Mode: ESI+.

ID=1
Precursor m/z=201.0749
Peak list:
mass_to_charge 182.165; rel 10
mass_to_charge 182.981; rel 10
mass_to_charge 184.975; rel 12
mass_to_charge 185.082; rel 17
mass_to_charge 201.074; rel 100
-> Reads as inorganic or metal-containing ion. This scan alone may not settle the call. Observed at 1.6 min.

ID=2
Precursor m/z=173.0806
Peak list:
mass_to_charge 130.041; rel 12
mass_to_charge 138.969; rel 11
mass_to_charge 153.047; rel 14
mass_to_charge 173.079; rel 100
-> Ion formula probably C6H14NaO4+. This ion alone may not settle the call. Observed at 1.6 min.

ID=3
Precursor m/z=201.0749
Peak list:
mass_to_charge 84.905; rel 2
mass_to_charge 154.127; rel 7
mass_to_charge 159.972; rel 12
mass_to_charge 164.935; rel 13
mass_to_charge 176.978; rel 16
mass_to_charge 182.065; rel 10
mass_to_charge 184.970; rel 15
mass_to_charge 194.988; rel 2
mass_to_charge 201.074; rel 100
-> Reads as inorganic or metal-containing ion. This scan alone may not settle the call. Observed at 1.6 min.

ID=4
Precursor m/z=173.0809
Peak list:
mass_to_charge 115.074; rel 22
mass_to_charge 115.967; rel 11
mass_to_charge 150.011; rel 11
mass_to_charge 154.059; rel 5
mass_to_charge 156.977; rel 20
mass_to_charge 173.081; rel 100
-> Ion formula probably C8H13O4+. Observed at 1.6 min.

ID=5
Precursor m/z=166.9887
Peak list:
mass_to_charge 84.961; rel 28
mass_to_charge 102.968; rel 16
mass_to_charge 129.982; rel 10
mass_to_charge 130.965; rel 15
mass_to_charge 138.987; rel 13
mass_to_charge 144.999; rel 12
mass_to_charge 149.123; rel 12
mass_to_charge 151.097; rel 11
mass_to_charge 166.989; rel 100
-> Reads as inorganic or metal-containing ion. Observed at 1.6 min.

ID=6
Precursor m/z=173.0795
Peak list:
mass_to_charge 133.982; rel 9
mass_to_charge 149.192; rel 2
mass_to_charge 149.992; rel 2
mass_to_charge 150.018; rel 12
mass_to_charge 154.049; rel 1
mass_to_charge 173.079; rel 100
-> Ion formula probably C6H14NaO4+. This ion alone may not settle the call. Observed at 1.6 min.

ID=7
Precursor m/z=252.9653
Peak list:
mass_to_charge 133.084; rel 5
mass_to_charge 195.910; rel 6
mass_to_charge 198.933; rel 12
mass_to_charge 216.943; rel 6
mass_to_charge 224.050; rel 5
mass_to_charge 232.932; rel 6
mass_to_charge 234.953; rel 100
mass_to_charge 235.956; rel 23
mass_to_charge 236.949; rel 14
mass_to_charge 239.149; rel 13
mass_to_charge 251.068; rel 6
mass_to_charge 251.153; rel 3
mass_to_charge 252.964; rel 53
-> Reads as inorganic or metal-containing ion. Observed at 1.7 min.

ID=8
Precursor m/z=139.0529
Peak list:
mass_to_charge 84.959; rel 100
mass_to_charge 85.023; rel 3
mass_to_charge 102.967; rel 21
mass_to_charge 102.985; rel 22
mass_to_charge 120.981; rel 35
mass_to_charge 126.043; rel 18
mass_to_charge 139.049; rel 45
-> Reads as inorganic or metal-containing ion. Observed at 1.8 min.

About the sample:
Organism or sample type: Homo sapiens
Acquired on: maXis
Extract: ethanol-water 1:1
Material: facial skin swab
Method: C18 reverse phase, ESI positive, maXis
Clinical group: healthy
Data set: Shiseido skin samples
Accession: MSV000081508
